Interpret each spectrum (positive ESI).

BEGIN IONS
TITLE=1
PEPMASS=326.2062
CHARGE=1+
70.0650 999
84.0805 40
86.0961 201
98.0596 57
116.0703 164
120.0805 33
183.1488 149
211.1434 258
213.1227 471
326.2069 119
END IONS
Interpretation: [M+H]+ of C16H27N3O4; a weak lead is Ile-Pro-Pro, CCC(C)C(N)C(=O)N1CCCC1C(=O)N1CCCC1C(=O)O or something close to it. Confidence 0.57. Retention time: 1.2 min.
Possible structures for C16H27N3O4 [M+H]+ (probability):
- Ile-Pro-Pro, CCC(C)C(N)C(=O)N1CCCC1C(=O)N1CCCC1C(=O)O (57%)
- Leu-Pro-Pro, CC(C)CC(N)C(=O)N1CCCC1C(=O)N1CCCC1C(=O)O (13%)
- none of these (30%)
Peak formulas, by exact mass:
- 70.0650 C4H8N+
- 86.0961 C5H12N+
- 98.0596 C5H8NO+
- 116.0703 C5H10NO2+
- 183.1488 C10H19N2O+
- 211.1434 C11H19N2O2+
- 213.1227 C10H17N2O3+
- 326.2069 precursor

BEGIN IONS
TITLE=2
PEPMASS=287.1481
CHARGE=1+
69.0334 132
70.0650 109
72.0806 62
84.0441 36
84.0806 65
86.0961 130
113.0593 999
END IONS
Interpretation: Low-mass fragments fit 113.0593 C6H9O2+, 86.0961 C5H12N+, 84.0806 C5H10N+, 72.0806 C4H10N+, 70.0650 C4H8N+, 69.0334 C4H5O+. Retention time: 1.2 min.

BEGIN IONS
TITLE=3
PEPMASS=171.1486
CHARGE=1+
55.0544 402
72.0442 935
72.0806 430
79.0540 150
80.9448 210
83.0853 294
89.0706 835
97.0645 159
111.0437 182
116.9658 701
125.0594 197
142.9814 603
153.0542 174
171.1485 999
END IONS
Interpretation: C9H19N2O+; most likely C9H18N2O as [M+H]+. No structure assigned. Confidence 0.82. Retention time: 1.2 min.
Possible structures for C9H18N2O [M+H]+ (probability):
- 3-Cyclohexyl-1,1-dimethylurea, CN(C)C(=O)NC1CCCCC1 (15%)
- none of these (85%)
Peak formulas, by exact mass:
- 55.0544 C4H7+
- 72.0442 C3H6NO+ loss of C6H13N
- 72.0806 C4H10N+ loss of C5H9NO
- 79.0540 C6H7+ loss of C3H12N2O
- 83.0853 C6H11+ loss of C3H8N2O
- 89.0706 C3H9N2O+ loss of C6H10
- 97.0645 C6H9O+ loss of C3H10N2
- 171.1485 precursor

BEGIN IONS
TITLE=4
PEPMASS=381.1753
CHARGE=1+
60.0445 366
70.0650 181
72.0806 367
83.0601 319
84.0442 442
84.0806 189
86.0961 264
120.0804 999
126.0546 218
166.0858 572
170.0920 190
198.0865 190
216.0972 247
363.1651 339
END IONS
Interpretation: [M+H]+ of C17H24N4O6; probably Gln-Ser-Phe, NC(=O)CCC(N)C(=O)NC(CO)C(=O)NC(Cc1ccccc1)C(=O)O or a near isomer. Confidence 0.77. Retention time: 1.2 min.
Possible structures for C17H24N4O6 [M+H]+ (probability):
- Gln-Ser-Phe, NC(=O)CCC(N)C(=O)NC(CO)C(=O)NC(Cc1ccccc1)C(=O)O (77%)
- none of these (23%)
Peak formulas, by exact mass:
- 60.0445 C2H6NO+
- 70.0650 C4H8N+
- 72.0806 C4H10N+
- 83.0601 C4H7N2+
- 84.0442 C4H6NO+
- 84.0806 C5H10N+
- 86.0961 C5H12N+
- 120.0804 C8H10N+
- 126.0546 C6H8NO2+
- 166.0858 C9H12NO2+
- 170.0920 C7H12N3O2+
- 198.0865 C8H12N3O3+
- 216.0972 C8H14N3O4+
- 363.1651 C17H23N4O5+ loss of H2O

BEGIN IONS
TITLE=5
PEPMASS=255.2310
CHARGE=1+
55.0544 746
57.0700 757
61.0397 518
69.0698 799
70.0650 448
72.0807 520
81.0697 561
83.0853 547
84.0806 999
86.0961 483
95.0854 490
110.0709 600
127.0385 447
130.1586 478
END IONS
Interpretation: Low-mass fragments fit 95.0854 C7H11+, 83.0853 C6H11+, 81.0697 C6H9+, 69.0698 C5H9+, 57.0700 C4H9+, 55.0544 C4H7+. Retention time: 1.2 min.

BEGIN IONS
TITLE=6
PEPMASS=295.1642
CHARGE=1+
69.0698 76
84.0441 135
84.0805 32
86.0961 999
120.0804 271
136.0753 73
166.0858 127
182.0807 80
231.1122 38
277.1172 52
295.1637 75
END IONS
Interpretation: [M+H]+ of C15H22N2O4; a weak lead is H-Leu-Tyr-OH, CC(C)CC(N)C(=O)NC(Cc1ccc(O)cc1)C(=O)O or something close to it. Class: Carboxylic acids and derivatives. Confidence 0.56. Retention time: 1.2 min.
Possible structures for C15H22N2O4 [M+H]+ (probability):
- H-Leu-Tyr-OH, CC(C)CC(N)C(=O)NC(Cc1ccc(O)cc1)C(=O)O (56%)
- Ile-Tyr, CCC(C)C(N)C(=O)NC(Cc1ccc(O)cc1)C(=O)O (11%)
- none of these (33%)
Peak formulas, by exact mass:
- 69.0698 C5H9+
- 84.0441 C4H6NO+
- 86.0961 C5H12N+
- 120.0804 C8H10N+
- 136.0753 C8H10NO+
- 166.0858 C9H12NO2+
- 182.0807 C9H12NO3+
- 295.1637 precursor

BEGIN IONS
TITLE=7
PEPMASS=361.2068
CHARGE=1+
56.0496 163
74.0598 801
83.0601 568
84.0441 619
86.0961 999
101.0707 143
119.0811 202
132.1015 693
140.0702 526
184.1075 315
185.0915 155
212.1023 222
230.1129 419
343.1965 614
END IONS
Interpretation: [M+H]+ of C15H28N4O6; a weak lead is Gln-Thr-Leu, CC(C)CC(NC(=O)C(NC(=O)C(N)CCC(N)=O)C(C)O)C(=O)O or something close to it. Confidence 0.51. Retention time: 1.2 min.
Possible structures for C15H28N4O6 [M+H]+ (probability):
- Gln-Thr-Leu, CC(C)CC(NC(=O)C(NC(=O)C(N)CCC(N)=O)C(C)O)C(=O)O (30%)
- Gln-Thr-Ile, CCC(C)C(NC(=O)C(NC(=O)C(N)CCC(N)=O)C(C)O)C(=O)O (11%)
- none of these (59%)
Peak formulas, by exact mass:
- 56.0496 C3H6N+
- 74.0598 C3H8NO+
- 83.0601 C4H7N2+
- 84.0441 C4H6NO+
- 86.0961 C5H12N+
- 101.0707 C4H9N2O+
- 119.0811 C4H11N2O2+
- 132.1015 C6H14NO2+
- 140.0702 C7H10NO2+
- 184.1075 C8H14N3O2+
- 185.0915 C8H13N2O3+
- 212.1023 C9H14N3O3+
- 230.1129 C9H16N3O4+
- 343.1965 C15H27N4O5+ loss of H2O

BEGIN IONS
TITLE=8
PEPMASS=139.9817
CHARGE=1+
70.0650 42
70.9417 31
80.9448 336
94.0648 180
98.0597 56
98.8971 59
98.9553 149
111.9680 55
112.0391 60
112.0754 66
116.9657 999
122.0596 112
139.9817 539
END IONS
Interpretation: Likely inorganic or metal-containing ion. Confidence 0.80. Retention time: 1.2 min.

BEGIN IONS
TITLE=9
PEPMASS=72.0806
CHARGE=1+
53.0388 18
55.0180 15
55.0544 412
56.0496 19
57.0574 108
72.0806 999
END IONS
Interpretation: Composition C4H10N+; not identified further. Possibly formed in the source. Confidence 1.00. Retention time: 1.3 min.
Peak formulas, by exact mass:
- 55.0544 C4H7+ loss of NH3
- 56.0496 C3H6N+ loss of CH4
- 72.0806 precursor

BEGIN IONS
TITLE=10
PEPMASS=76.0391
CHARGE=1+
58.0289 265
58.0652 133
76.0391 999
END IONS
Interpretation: C2H6NO2+; most likely C2H5NO2 as [M+H]+. No structure assigned. Confidence 0.99. Retention time: 1.3 min.
Possible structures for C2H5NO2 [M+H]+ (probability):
- Glycine, NCC(=O)O (45%)
- none of these (55%)
Peak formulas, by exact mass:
- 58.0289 C2H4NO+ loss of H2O
- 76.0391 precursor

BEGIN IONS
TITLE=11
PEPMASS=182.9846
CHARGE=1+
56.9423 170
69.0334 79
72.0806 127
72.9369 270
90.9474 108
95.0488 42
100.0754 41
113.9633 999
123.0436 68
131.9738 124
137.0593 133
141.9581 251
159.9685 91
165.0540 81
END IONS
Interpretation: Likely inorganic or metal-containing ion. Confidence 0.80. Retention time: 1.3 min.

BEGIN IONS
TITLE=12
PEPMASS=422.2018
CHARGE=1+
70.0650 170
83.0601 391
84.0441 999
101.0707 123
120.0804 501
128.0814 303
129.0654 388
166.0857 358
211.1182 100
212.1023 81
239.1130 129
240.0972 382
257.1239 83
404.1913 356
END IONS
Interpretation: [M+H]+ of C19H27N5O6; probably Gln-Gln-Phe, NC(=O)CCC(N)C(=O)NC(CCC(N)=O)C(=O)NC(Cc1ccccc1)C(=O)O or a near isomer. Confidence 0.72. Retention time: 1.3 min.
Possible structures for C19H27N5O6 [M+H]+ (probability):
- Gln-Gln-Phe, NC(=O)CCC(N)C(=O)NC(CCC(N)=O)C(=O)NC(Cc1ccccc1)C(=O)O (72%)
- none of these (28%)
Peak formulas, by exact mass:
- 70.0650 C4H8N+
- 83.0601 C4H7N2+
- 84.0441 C4H6NO+
- 101.0707 C4H9N2O+
- 120.0804 C8H10N+
- 128.0814 C5H10N3O+
- 129.0654 C5H9N2O2+
- 166.0857 C9H12NO2+
- 211.1182 C9H15N4O2+
- 212.1023 C9H14N3O3+
- 239.1130 C10H15N4O3+
- 240.0972 C10H14N3O4+
- 257.1239 C10H17N4O4+
- 404.1913 C19H26N5O5+ loss of H2O

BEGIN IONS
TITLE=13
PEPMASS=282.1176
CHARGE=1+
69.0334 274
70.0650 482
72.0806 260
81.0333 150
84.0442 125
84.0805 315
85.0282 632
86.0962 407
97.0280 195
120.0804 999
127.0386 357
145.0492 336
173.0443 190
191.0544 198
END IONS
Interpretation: Best ion formula, uncertain: C10H20NO8+. Confidence 0.59. Retention time: 1.3 min.
Peak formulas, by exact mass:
- 69.0334 C4H5O+
- 81.0333 C5H5O+
- 85.0282 C4H5O2+
- 97.0280 C5H5O2+
- 127.0386 C6H7O3+
- 145.0492 C6H9O4+
- 173.0443 C7H9O5+
- 191.0544 C7H11O6+ loss of C3H9NO2

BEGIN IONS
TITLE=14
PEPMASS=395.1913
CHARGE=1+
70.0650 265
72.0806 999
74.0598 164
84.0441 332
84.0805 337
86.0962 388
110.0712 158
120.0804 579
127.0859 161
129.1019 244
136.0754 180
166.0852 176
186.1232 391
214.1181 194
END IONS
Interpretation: C18H27N4O6+; most likely C18H26N4O6 as [M+H]+. No structure assigned. A better scan would help confirm this. Confidence 0.88. Retention time: 1.4 min.
Possible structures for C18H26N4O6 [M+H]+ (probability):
- Val-Asn-Tyr, CC(C)C(N)C(=O)NC(CC(N)=O)C(=O)NC(Cc1ccc(O)cc1)C(=O)O (19%)
- none of these (81%)
Peak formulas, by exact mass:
- 70.0650 C4H8N+
- 72.0806 C4H10N+
- 74.0598 C3H8NO+
- 84.0441 C4H6NO+
- 84.0805 C5H10N+
- 86.0962 C5H12N+
- 110.0712 C5H8N3+
- 120.0804 C8H10N+
- 127.0859 C6H11N2O+
- 129.1019 C6H13N2O+
- 136.0754 C8H10NO+
- 166.0852 C9H12NO2+
- 186.1232 C8H16N3O2+
- 214.1181 C9H16N3O3+

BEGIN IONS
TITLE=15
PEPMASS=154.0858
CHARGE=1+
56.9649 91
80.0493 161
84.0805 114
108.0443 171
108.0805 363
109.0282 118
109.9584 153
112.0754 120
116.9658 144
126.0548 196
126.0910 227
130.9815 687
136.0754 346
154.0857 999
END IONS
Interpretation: Composition C8H12NO2+; not identified further. Confidence 1.00. Retention time: 1.4 min.
Peak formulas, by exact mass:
- 80.0493 C5H6N+ loss of C3H6O2
- 84.0805 C5H10N+ loss of C3H2O2
- 108.0443 C6H6NO+ loss of C2H6O
- 108.0805 C7H10N+ loss of CH2O2
- 109.0282 C6H5O2+ loss of C2H7N
- 112.0754 C6H10NO+ loss of C2H2O
- 126.0548 C6H8NO2+ loss of C2H4
- 126.0910 C7H12NO+ loss of CO
- 136.0754 C8H10NO+ loss of H2O
- 154.0857 precursor

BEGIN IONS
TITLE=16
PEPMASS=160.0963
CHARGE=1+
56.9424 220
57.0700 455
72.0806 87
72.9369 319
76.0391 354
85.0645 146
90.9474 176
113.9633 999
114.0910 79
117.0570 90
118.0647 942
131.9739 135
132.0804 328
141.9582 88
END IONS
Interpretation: Best ion formula, uncertain: C7H14NO3+. Much of the strong signal is not assigned to this ion. Retention time: 1.4 min.

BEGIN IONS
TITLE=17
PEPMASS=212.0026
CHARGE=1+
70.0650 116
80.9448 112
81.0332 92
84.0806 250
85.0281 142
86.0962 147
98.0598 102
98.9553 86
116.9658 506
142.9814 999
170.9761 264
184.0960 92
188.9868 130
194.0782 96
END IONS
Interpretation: Low-mass fragments fit 85.0281 C4H5O2+, 81.0332 C5H5O+. Retention time: 1.4 min.

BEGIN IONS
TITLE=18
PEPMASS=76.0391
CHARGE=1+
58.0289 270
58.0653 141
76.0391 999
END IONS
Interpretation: C2H6NO2+; most likely C2H5NO2 as [M+H]+. No structure assigned. Confidence 0.97. Retention time: 1.4 min.
Possible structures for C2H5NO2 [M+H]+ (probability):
- Glycine, NCC(=O)O (50%)
- 2-hydroxyacetamide, NC(=O)CO (3%)
- none of these (47%)
Peak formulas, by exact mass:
- 58.0289 C2H4NO+ loss of H2O
- 76.0391 precursor

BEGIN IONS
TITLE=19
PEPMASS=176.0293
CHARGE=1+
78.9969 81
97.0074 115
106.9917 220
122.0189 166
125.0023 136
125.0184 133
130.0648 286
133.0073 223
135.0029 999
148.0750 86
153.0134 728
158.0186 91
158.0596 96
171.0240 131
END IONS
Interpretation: Unknown. Retention time: 1.5 min.

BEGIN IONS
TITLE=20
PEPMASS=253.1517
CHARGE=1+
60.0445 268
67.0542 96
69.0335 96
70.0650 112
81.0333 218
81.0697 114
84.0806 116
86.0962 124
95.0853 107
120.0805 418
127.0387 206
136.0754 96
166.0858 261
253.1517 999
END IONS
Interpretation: C11H22N2NaO3+; most likely C11H22N2O3 as [M+Na]+. No structure assigned. A better scan would help confirm this. Confidence 0.77. Retention time: 1.5 min.
Peak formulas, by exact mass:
- 60.0445 C2H6NO+
- 67.0542 C5H7+
- 69.0335 C4H5O+
- 70.0650 C4H8N+
- 81.0333 C5H5O+
- 81.0697 C6H9+
- 84.0806 C5H10N+
- 86.0962 C5H12N+
- 95.0853 C7H11+
- 120.0805 C8H10N+
- 127.0387 C6H7O3+
- 136.0754 C8H10NO+
- 166.0858 C9H12NO2+ loss of C2H10NNaO
- 253.1517 precursor

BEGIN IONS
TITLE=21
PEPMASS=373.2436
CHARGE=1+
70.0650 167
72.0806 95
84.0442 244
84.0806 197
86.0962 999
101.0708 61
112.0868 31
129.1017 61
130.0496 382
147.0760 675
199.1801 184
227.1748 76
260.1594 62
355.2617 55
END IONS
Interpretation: [M+H]+ of C17H32N4O5; a weak lead is Ile-Ile-Gln, CCC(C)C(N)C(=O)NC(C(=O)NC(CCC(N)=O)C(=O)O)C(C)CC or something close to it. Confidence 0.52. Retention time: 1.5 min.
Possible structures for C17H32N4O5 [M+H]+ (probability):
- Ile-Ile-Gln, CCC(C)C(N)C(=O)NC(C(=O)NC(CCC(N)=O)C(=O)O)C(C)CC (17%)
- Ile-Leu-Gln, CCC(C)C(N)C(=O)NC(CC(C)C)C(=O)NC(CCC(N)=O)C(=O)O (5%)
- Leu-Ile-Gln, CCC(C)C(NC(=O)C(N)CC(C)C)C(=O)NC(CCC(N)=O)C(=O)O (4%)
- Leu-Leu-Gln, CC(C)CC(N)C(=O)NC(CC(C)C)C(=O)NC(CCC(N)=O)C(=O)O (4%)
- none of these (70%)
Peak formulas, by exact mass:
- 70.0650 C4H8N+
- 72.0806 C4H10N+
- 84.0442 C4H6NO+
- 84.0806 C5H10N+
- 86.0962 C5H12N+
- 101.0708 C4H9N2O+
- 129.1017 C6H13N2O+
- 130.0496 C5H8NO3+
- 147.0760 C5H11N2O3+
- 199.1801 C11H23N2O+
- 227.1748 C12H23N2O2+
- 260.1594 C11H22N3O4+

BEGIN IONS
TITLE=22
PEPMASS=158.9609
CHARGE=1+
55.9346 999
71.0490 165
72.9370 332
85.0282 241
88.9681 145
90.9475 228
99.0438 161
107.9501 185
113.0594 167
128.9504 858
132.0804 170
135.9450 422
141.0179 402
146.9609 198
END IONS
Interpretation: Likely inorganic or metal-containing ion. Confidence 0.80. Retention time: 1.5 min.

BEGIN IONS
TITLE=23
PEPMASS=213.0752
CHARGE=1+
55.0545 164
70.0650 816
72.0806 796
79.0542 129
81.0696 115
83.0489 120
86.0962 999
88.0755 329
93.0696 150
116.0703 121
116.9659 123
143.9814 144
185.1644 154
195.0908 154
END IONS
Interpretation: Low-mass fragments fit 93.0696 C7H9+, 83.0489 C5H7O+, 81.0696 C6H9+, 79.0542 C6H7+, 70.0650 C4H8N+, 55.0545 C4H7+. Retention time: 1.6 min.

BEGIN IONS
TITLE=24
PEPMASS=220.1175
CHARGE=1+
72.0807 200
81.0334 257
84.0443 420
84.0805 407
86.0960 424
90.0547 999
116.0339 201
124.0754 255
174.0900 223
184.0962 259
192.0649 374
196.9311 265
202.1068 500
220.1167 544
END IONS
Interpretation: [M+H]+ of C9H17NO5; best candidate, uncertain: pantothenic acid, CC(C)(CO)C(O)C(=O)NCCC(=O)O. Confidence 0.64. Retention time: 1.6 min.
Possible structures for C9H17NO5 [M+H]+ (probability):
- pantothenic acid, CC(C)(CO)C(O)C(=O)NCCC(=O)O (64%)
- 3-[(3,5-dihydroxy-3-methylpentanoyl)amino]propanoic acid, CC(O)(CCO)CC(=O)NCCC(=O)O (4%)
- none of these (32%)
Peak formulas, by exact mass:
- 72.0807 C4H10N+
- 81.0334 C5H5O+
- 84.0443 C4H6NO+
- 84.0805 C5H10N+
- 86.0960 C5H12N+
- 90.0547 C3H8NO2+
- 116.0339 C4H6NO3+
- 124.0754 C7H10NO+ loss of C2H8O4
- 184.0962 C9H14NO3+ loss of 2 H2O
- 202.1068 C9H16NO4+ loss of H2O
- 220.1167 precursor

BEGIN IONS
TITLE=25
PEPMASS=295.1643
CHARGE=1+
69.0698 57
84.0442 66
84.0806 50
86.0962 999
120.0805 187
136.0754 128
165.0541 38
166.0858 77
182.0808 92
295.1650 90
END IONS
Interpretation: [M+H]+ of C15H22N2O4; a weak lead is H-Leu-Tyr-OH, CC(C)CC(N)C(=O)NC(Cc1ccc(O)cc1)C(=O)O or something close to it. Class: Carboxylic acids and derivatives. Confidence 0.55. Retention time: 1.6 min.
Possible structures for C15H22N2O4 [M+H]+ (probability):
- H-Leu-Tyr-OH, CC(C)CC(N)C(=O)NC(Cc1ccc(O)cc1)C(=O)O (55%)
- Ile-Tyr, CCC(C)C(N)C(=O)NC(Cc1ccc(O)cc1)C(=O)O (11%)
- none of these (34%)
Peak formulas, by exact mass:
- 69.0698 C5H9+
- 84.0442 C4H6NO+
- 84.0806 C5H10N+
- 86.0962 C5H12N+
- 120.0805 C8H10N+
- 136.0754 C8H10NO+
- 166.0858 C9H12NO2+
- 182.0808 C9H12NO3+
- 295.1650 precursor

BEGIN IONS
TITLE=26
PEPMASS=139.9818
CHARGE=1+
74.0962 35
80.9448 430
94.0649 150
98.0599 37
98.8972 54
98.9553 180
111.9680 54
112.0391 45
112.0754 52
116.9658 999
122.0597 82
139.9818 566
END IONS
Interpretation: Likely inorganic or metal-containing ion. Confidence 0.80. Retention time: 1.6 min.

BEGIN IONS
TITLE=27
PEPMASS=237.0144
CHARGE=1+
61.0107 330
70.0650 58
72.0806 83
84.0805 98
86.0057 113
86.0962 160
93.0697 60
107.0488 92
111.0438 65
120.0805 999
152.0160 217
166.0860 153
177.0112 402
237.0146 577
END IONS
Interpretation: Composition C10H9N2OS2+; not identified further. Retention time: 1.6 min.

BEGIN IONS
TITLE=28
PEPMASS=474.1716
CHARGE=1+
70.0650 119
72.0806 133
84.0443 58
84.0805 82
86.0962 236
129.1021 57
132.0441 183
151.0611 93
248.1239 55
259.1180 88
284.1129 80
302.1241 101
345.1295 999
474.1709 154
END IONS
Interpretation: C20H24N7O7+; most likely C20H23N7O7 as [M+H]+. No structure assigned. Confidence 0.70. Retention time: 1.6 min.
Possible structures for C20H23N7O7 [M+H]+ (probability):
- Folinic acid, Nc1nc(=O)c2c([nH]1)NCC(CNc1ccc(C(=O)NC(CCC(=O)O)C(=O)O)cc1)N2C=O (31%)
- CN1C(=O)c2nc(N)nc(=O)n2CC1CNc1ccc(C(=O)NC(CCC(=O)O)C(=O)O)cc1 (17%)
- Nc1nc(O)c2c(n1)NC(CNc1ccc(C(=O)NC(CCC(=O)O)C(=O)O)cc1)CN2C=O (7%)
- 10-Formyltetrahydrofolate, Nc1nc2c(c(=O)[nH]1)NC(CN(C=O)c1ccc(C(=O)NC(CCC(=O)O)C(=O)O)cc1)CN2 (4%)
- CN(c1ccc(C(=O)NC(CCC(=O)O)C(=O)O)cc1)C1CNc2nc(N)[nH]c(=O)c2N1C=O (4%)
- none of these (37%)
Peak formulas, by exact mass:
- 70.0650 C4H8N+
- 72.0806 C4H10N+
- 84.0443 C4H6NO+
- 84.0805 C5H10N+
- 86.0962 C5H12N+
- 129.1021 C6H13N2O+
- 132.0441 C8H6NO+
- 151.0611 C6H7N4O+
- 259.1180 C13H15N4O2+
- 302.1241 C14H16N5O3+
- 345.1295 C15H17N6O4+
- 474.1709 precursor

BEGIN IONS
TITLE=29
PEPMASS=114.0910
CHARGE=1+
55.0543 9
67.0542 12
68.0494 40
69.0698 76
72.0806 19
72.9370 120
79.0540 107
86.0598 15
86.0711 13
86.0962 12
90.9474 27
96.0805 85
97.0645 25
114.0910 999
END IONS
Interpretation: [M+H]+ of C6H11NO; best candidate, uncertain: Caprolactam, OC1=NCCCCC1. Confidence 0.53. Retention time: 1.6 min.
Possible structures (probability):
- Caprolactam, OC1=NCCCCC1 as [M+H]+ (53%)
- Aminocaproic acid, NCCCCCC(=O)O as [M+H-H2O]+ (4%)
- none of these (43%)
Peak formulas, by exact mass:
- 55.0543 C4H7+ loss of C2H5NO
- 67.0542 C5H7+ loss of CH5NO
- 68.0494 C4H6N+ loss of C2H6O
- 69.0698 C5H9+ loss of CH3NO
- 72.0806 C4H10N+ loss of C2H2O
- 79.0540 C6H7+ loss of H2O + NH3
- 86.0598 C4H8NO+ loss of C2H4
- 86.0962 C5H12N+ loss of CO
- 96.0805 C6H10N+ loss of H2O
- 97.0645 C6H9O+ loss of NH3
- 114.0910 precursor

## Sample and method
Sample origin: Mus musculus
MS platform: Q Exactive
Run details: material: stomach tissue; method: C8 reverse phase, positive ESI, Q Exactive Plus, ddMS2
Data set: Mice GIMap Stomach Positive
